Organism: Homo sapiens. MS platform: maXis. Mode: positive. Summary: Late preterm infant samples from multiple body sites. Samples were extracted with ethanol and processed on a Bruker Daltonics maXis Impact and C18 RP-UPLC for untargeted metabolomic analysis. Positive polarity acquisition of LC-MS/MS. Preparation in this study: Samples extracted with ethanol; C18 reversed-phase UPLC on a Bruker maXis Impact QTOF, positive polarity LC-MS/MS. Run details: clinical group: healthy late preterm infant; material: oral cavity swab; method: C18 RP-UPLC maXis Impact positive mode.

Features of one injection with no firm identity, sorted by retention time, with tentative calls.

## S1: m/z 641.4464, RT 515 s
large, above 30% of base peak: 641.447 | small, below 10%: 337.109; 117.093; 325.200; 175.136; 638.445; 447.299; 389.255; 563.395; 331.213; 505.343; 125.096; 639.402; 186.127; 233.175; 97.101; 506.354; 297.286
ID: Neutral losses: C6H6 to 563.395. Small ions: 97.101 C7H13+.

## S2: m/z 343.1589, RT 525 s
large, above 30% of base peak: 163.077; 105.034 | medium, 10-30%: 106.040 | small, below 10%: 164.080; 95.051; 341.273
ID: [M+H]+ of C20H22O5; best candidate, uncertain: Di(propylene glycol) dibenzoate, CC(COCC(C)OC(=O)c1ccccc1)OC(=O)c1ccccc1. Some main peaks are unassigned, so the spectrum may be mixed.

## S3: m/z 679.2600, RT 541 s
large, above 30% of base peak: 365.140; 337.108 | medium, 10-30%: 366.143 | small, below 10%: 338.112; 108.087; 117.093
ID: Ranked ion formulas (unconfirmed): C33H43O15+ 0.52. If right, neutral C33H42O15, [M+H]+. If C33H43O15+: fragments: 337.108 C20H17O5+, 117.093 C6H13O2+.
